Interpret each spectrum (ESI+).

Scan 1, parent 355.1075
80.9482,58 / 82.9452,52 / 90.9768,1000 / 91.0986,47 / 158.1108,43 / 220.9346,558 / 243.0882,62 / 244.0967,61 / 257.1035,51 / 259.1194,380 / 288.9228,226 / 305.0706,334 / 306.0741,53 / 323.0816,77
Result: The ion is C14H19N4O5S+. A better scan would help confirm this. Much of the strong signal is not assigned to this ion. RT 226 s.

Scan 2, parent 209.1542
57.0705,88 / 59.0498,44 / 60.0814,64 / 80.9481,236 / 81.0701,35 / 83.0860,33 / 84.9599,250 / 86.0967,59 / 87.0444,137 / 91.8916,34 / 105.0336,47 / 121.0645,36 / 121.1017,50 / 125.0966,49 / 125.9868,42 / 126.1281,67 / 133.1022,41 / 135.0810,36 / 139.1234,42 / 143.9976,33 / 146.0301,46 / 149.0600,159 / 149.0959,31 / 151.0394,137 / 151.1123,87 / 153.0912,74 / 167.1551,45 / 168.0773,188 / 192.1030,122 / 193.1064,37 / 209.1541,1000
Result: Precursor loses C4H8 to 153.0912. Low-mass fragments fit 167.1551 C10H19N2+, 151.1123 C10H15O+, 139.1234 C8H15N2+, 135.0810 C9H11O+, 125.0966 C8H13O+, 121.1017 C9H13+, 87.0444 C4H7O2+, 86.0967 C5H12N+, 83.0860 C6H11+, 81.0701 C6H9+, 60.0814 C3H10N+, 59.0498 C3H7O+, 57.0705 C4H9+. RT 225 s.

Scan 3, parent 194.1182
51.9405,15 / 58.0657,187 (C3H8N+) / 60.0811,22 / 72.0811,25 (C4H10N+) / 73.0287,53 (C3H5O2+) / 85.9456,19 / 86.0965,37 (C5H12N+) / 89.0599,316 / 93.0700,40 (C7H9+) / 97.0880,19 / 112.0067,31 / 119.0857,39 (C9H11+) / 121.1012,22 (C9H13+) / 123.0808,26 (C8H11O+) / 126.1281,71 / 126.9722,26 / 130.0171,73 / 131.9513,33 / 133.0861,54 / 135.0444,555 (C8H7O2+) / 135.1173,131 (C10H15+) / 136.0480,38 / 136.1205,21 / 137.0965,32 (C9H13O+) / 138.0666,92 / 149.0601,34 (C9H9O2+) / 149.0966,24 (C10H13O+) / 149.9617,24 / 162.9484,20 / 172.9779,30 / 194.1182,1000 (C11H16NO2+ precursor)
Result: Tentative composition C11H16NO2+. (p = 0.66). RT 211 s.
Candidates for C11H16NO2 [M]+, with the chance of each: (3-carboxyphenyl)methyl-trimethylazanium, C[N+](C)(C)Cc1cccc(C(=O)O)c1, p=38% | (4-carboxyphenyl)methyl-trimethylazanium, C[N+](C)(C)Cc1ccc(C(=O)O)cc1, p=5% | none of these, p=57%

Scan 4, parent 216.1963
55.0548,132 (C4H7+) / 57.0704,123 (C4H9+) / 67.0547,105 (C5H7+) / 69.0703,150 (C5H9+) / 71.0495,142 (C4H7O+) / 71.0859,64 (C5H11+) / 72.0812,71 (C4H10N+) / 80.9481,1000 / 81.0702,214 (C6H9+) / 83.0857,333 (C6H11+) / 85.0649,76 (C5H9O+) / 90.9768,204 / 91.8922,52 / 95.0856,204 (C7H11+) / 97.0650,114 (C6H9O+) / 97.1013,308 (C7H13+) / 100.1125,43 (C6H14N+) / 107.0858,230 (C8H11+) / 109.1014,73 (C8H13+) / 111.0807,131 (C7H11O+) / 114.0916,76 (C6H12NO+) / 121.1015,178 (C9H13+) / 123.1172,99 (C9H15+) / 125.0966,112 / 129.8800,40 / 135.1172,143 (C10H15+) / 141.0908,60 / 143.9642,70 / 157.1015,93 / 163.1483,630 (C12H19+) / 164.1518,90 / 168.9417,46 / 181.1224,58 / 181.1592,402 (C12H21O+) / 198.1856,148 (C12H24NO+) / 216.1962,63 (C12H26NO2+ precursor)
Result: The ion is C12H26NO2+. (p = 1.00). RT 216 s.
Candidates for C12H25NO2 [M+H]+, with the chance of each: 12-hydroxydodecanamide, NC(=O)CCCCCCCCCCCO, p=15% | 3-hydroxydodecanamide, CCCCCCCCCC(O)CC(N)=O, p=7% | none of these, p=78%

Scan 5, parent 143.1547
55.0548,18 / 56.9654,28 / 58.0657,15 / 62.9295,45 / 70.0129,23 / 70.0655,18 / 72.0811,228 (C4H10N+) / 73.0845,12 / 79.0181,31 / 84.9599,1000 / 85.0649,14 / 85.0762,84 (C4H9N2+) / 86.0965,20 / 88.0233,16 / 98.0601,45 / 98.0966,57 (C6H12N+) / 100.1122,750 (C6H14N+) / 101.0711,31 / 101.1156,54 / 102.9704,125 / 103.9557,95 / 103.9590,12 / 113.1076,39 / 114.1154,883 / 115.1188,53 / 115.1233,23 / 116.0022,14 / 116.9721,21 / 120.0238,19 / 120.9653,12 / 120.9811,26 / 121.9664,294 / 125.9866,24 / 126.0553,15 / 126.1278,13 / 143.1546,140 (C8H19N2+ precursor)
Result: C8H19N2+; most likely C8H18N2 as [M+H]+. No structure assigned. (p = 0.75). RT 211 s.

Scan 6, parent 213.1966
55.0548,154 (C4H7+) / 61.0401,165 / 67.0546,203 (C5H7+) / 69.0703,128 (C5H9+) / 72.0811,208 (C4H10N+) / 73.0400,858 (C2H5N2O+) / 81.0702,455 (C6H9+) / 82.9452,183 / 83.0857,311 (C6H11+) / 85.0650,162 (C5H9O+) / 88.0758,137 (C4H10NO+) / 91.0542,145 (C7H7+) / 91.8918,143 / 93.0700,183 (C7H9+) / 95.0856,1000 (C7H11+) / 97.0649,240 (C6H9O+) / 97.1013,283 (C7H13+) / 100.1122,424 (C6H14N+) / 109.1013,245 (C8H13+) / 111.0805,207 (C7H11O+) / 119.0859,352 / 121.1013,138 (C9H13+) / 126.1280,255 (C8H16N+) / 133.1017,186 / 135.1174,190 (C10H15+) / 137.0966,248 / 149.1331,111 (C11H17+) / 159.1171,167 / 161.1329,345 / 169.1703,156 (C10H21N2+) / 170.1907,139 (C11H24N+) / 177.1278,247 / 179.1432,130 / 195.1387,344 / 198.0501,143 / 213.1964,916 (C12H25N2O+ precursor)
Result: C12H25N2O+; most likely C12H24N2O as [M+H]+. No structure assigned. (p = 0.83). RT 225 s.

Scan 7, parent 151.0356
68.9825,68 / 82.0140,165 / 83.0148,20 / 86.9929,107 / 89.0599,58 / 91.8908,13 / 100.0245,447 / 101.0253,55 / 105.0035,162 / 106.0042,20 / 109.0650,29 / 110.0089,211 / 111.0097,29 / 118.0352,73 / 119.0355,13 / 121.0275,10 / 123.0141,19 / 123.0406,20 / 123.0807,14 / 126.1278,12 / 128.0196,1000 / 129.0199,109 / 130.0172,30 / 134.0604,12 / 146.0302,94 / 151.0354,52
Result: Probably not a sample metabolite as such: magnesium adduct ion, MgC5H7N2O2+. (p = 0.79). RT 223 s.

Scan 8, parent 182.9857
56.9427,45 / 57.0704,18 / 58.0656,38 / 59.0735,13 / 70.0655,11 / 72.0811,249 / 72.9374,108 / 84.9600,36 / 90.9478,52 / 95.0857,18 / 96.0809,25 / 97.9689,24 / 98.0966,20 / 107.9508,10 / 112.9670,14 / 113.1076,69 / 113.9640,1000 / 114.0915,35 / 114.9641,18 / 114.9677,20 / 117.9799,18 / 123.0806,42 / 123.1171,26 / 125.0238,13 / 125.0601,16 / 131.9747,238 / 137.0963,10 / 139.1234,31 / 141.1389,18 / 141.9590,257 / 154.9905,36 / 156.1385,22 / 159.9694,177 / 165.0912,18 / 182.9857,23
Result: Reads as inorganic or metal-containing ion. (p = 0.80). RT 224 s.

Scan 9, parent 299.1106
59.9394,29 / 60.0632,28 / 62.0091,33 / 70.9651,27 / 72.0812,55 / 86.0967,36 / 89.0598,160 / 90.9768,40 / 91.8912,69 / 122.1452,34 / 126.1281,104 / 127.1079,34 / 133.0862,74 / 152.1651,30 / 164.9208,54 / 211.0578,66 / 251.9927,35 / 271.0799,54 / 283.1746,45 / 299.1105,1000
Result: Precursor loses C2H4 to 271.0799. Low-mass fragments fit 133.0862 C6H13O3+, 89.0598 C4H9O2+, 86.0967 C5H12N+, 72.0812 C4H10N+. RT 218 s.

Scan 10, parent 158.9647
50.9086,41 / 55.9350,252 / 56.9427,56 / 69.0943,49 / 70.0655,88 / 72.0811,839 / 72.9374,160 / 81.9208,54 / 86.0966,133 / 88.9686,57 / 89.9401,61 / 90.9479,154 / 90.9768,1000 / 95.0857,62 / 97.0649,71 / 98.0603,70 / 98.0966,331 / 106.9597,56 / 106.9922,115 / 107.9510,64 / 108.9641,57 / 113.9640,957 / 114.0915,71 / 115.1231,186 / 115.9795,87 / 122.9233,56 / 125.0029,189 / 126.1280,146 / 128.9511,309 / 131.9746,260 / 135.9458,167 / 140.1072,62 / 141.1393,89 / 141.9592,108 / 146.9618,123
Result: Reads as inorganic or metal-containing ion. (p = 0.80). RT 222 s.

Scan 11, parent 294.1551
72.0812,50 / 80.9481,88 / 90.9767,739 / 96.9222,27 / 98.8845,30 / 123.0809,60 (C8H11O+) / 124.1632,27 / 126.1282,142 / 129.0186,89 (C5H5O4+) / 133.0502,49 (C5H9O4+) / 144.9869,29 / 157.0498,1000 (C7H9O4+) / 158.0532,122 / 158.9644,206 / 171.1381,175 (C10H19O2+) / 172.1416,41 / 203.0919,116 (C9H15O5+) / 221.0811,36 / 226.9515,76 / 227.0646,40
Result: [M+NH4]+ of C12H20O7, probably Triethyl citrate, CCOC(=O)CC(O)(CC(=O)OCC)C(=O)OCC. Likely class: Carboxylic acids and derivatives. (p = 0.88). RT 220 s.
Candidates for C12H20O7 [M+NH4]+, with the chance of each: Triethyl citrate, CCOC(=O)CC(O)(CC(=O)OCC)C(=O)OCC, p=88% | none of these, p=12%

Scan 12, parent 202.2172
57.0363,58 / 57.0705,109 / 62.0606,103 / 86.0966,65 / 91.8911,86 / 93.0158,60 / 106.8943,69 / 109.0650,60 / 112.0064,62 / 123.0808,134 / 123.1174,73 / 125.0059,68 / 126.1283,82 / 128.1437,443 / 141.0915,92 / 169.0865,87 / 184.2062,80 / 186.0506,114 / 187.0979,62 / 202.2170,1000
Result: Tentative composition C12H28NO+. RT 227 s.

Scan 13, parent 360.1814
52.0677,43 / 65.0420,46 / 80.0477,46 / 90.9769,85 / 91.8903,78 / 91.8929,103 / 99.0445,49 (C5H7O2+) / 105.0337,319 (C7H5O+) / 106.0370,52 / 122.0815,47 / 123.0809,107 (C8H11O+) / 140.9537,69 / 163.0755,1000 (C10H11O2+) / 164.0794,113 / 278.3199,56 / 298.0712,55 / 313.7383,59
Result: C20H26NO5+; most likely C20H22O5 as [M+NH4]+. No structure assigned. Likely class: Benzene and substituted derivatives. A better scan would help confirm this. (p = 0.84). RT 226 s.
Candidates for C20H22O5 [M+NH4]+, with the chance of each: Di(propylene glycol) dibenzoate, CC(COCC(C)OC(=O)c1ccccc1)OC(=O)c1ccccc1, p=25% | 2-(2-benzoyloxypropoxy)propyl benzoate, CC(COC(=O)c1ccccc1)OCC(C)OC(=O)c1ccccc1, p=11% | 3-(3-benzoyloxypropoxy)propyl benzoate, O=C(OCCCOCCCOC(=O)c1ccccc1)c1ccccc1, p=8% | 2-(1-benzoyloxypropan-2-yloxy)propyl benzoate, CC(COC(=O)c1ccccc1)OC(C)COC(=O)c1ccccc1, p=4% | none of these, p=52%

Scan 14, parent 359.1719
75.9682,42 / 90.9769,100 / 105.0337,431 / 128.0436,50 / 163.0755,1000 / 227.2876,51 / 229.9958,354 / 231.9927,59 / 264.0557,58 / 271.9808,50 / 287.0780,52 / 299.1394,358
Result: Candidate ion formulas, none certain: C18H23N4O4+ (52% of fragment height). Top candidate: [M+H]+ of C18H22N4O4. If C18H23N4O4+: main product ions: 299.1394 C17H19N2O3+, 287.0780 C13H11N4O4+, 163.0755 C10H11O2+, 105.0337 C7H5O+. RT 215 s.

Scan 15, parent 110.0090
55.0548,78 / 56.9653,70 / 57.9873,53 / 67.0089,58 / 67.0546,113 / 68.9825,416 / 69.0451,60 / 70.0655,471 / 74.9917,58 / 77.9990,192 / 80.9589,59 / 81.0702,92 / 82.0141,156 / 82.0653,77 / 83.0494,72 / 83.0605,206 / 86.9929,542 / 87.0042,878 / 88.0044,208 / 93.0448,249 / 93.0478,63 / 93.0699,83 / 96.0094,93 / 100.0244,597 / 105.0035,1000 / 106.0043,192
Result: Probably not a sample metabolite as such: magnesium adduct ion, MgC3H4NO2+. (p = 0.78). RT 222 s.

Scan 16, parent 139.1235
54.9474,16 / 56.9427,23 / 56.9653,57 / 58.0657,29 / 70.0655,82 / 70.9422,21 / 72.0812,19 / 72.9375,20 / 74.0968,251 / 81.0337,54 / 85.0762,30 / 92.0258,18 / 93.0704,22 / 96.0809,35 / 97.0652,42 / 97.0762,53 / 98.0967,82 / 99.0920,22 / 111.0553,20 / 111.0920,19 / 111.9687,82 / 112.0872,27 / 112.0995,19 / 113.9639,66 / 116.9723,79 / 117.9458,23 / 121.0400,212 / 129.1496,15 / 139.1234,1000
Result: Tentative composition C8H15N2+. The call may need more than this one scan. RT 221 s.

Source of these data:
Source: Homo sapiens
Mass spectrometer: Q Exactive
Study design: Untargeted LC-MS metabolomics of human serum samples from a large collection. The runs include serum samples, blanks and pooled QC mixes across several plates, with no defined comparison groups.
Run details: material: serum
Data set: U19 T1000 Serum Untargeted Metabolomics
MassIVE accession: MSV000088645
